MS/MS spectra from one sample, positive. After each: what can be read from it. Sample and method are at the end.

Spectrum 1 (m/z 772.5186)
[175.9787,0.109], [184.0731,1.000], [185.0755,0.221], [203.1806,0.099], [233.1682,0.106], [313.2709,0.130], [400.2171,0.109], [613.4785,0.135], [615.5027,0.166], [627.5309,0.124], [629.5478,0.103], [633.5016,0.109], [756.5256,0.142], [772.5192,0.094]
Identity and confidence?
Best ion formula, uncertain: C43H76NNaO7P+. This ion alone may not settle the call. (p = 0.54). RT 9.2 min.
Assigned peaks: 772.5192 C43H76NNaO7P+ precursor | 203.1806 C15H23+

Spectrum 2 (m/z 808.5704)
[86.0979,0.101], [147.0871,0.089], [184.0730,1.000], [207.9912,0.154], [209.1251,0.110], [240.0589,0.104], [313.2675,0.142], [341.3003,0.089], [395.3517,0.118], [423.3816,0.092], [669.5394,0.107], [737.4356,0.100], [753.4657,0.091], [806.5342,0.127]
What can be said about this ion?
C42H83NO11P+; most likely C42H82NO11P as [M+H]+. No structure assigned. (p = 0.84). RT 8.9 min.
Assigned peaks: 669.5394 C36H78O8P+ | 423.3816 C27H51O3+ | 395.3517 C25H47O3+ | 207.9912 C9H5O4P+•
Ranked candidates: 44% CCCCCCCCCCCCCCCC(=O)OCC(COP(=O)([O-])OCC[N+](C)(C)C)OC(=O)CCCCCCCC1OOC(CCCCCCCC)O1 as [M+H]+ | 5% CCCCCCCCCCCCCCCC(=O)OCC(COP(=O)(O)OCC[N+](C)(C)C)OC(=O)CCCCCCCC1OOOC1CCCCCCCC as [M]+ | 51% something else

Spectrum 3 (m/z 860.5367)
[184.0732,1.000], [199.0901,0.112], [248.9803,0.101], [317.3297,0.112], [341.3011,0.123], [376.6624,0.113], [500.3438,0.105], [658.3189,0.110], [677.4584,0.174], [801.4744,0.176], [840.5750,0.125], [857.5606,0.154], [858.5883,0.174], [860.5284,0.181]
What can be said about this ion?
Best ion formula, uncertain: C46H80NNaO10P+. This ion alone may not settle the call. RT 9.2 min.

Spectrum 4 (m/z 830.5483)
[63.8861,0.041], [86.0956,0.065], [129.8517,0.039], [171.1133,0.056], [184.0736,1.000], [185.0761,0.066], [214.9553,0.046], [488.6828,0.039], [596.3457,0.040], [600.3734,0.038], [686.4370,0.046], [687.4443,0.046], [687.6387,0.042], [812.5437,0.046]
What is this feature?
Best ion formula, uncertain: C44H81NO11P+. This scan alone may not settle the call. (p = 0.76). RT 9.2 min.
Assigned peaks: 812.5437 C44H79NO10P+ (loss of H2O) | 686.4370 C36H65NO9P+ | 86.0956 C5H12N+

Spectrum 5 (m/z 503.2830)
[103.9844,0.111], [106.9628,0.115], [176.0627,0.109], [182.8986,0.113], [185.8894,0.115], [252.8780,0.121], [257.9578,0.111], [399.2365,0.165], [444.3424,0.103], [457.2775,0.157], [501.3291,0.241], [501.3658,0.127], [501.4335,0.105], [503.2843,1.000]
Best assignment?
Precursor loses CH2O2 to 457.2775. RT 11.1 min.

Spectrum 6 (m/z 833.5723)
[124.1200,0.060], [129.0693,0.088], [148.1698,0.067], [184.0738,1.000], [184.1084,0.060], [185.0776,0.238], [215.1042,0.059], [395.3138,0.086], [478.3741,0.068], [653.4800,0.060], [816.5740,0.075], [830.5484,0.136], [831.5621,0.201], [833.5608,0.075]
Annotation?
Best ion formula, uncertain: C44H83NO11P+. What was isolated is the M+1 isotope of that ion. (p = 0.69). RT 8.8 min.

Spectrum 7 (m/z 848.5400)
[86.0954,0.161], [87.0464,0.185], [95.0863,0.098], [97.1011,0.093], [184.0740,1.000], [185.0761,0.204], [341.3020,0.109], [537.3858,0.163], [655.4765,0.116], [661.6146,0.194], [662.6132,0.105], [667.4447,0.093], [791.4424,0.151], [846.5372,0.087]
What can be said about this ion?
Low-mass fragments fit 97.1011 C7H13+, 95.0863 C7H11+. RT 8.8 min.

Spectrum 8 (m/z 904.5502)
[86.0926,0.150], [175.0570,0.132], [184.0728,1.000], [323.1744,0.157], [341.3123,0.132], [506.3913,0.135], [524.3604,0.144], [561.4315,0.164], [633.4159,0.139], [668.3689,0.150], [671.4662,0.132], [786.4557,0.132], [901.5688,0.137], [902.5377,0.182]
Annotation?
No annotation. RT 8.4 min.

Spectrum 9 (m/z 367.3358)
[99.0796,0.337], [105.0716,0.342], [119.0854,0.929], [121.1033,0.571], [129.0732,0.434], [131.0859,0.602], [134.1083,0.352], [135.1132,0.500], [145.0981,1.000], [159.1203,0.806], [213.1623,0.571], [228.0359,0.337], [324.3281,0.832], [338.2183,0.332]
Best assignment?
Best ion formula, uncertain: C27H43+. Much of the strong signal is not assigned to this ion. RT 9.4 min.

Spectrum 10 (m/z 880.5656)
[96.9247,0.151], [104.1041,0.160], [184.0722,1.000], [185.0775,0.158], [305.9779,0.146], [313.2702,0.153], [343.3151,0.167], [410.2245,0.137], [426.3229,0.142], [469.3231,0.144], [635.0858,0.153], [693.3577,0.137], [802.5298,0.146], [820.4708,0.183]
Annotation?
Best ion formula, uncertain: C48H83NO11P+. This scan alone may not settle the call. RT 8.9 min.

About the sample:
Organism: Mus musculus
Mass spectrometer: maXis
Study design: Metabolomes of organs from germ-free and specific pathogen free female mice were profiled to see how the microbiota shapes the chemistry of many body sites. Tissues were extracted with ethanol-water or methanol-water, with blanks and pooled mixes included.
Extract: ethanol-water (9:1)
Genotype: specific pathogen free
Health: healthy
Method: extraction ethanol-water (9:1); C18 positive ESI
Sex: female
Dataset: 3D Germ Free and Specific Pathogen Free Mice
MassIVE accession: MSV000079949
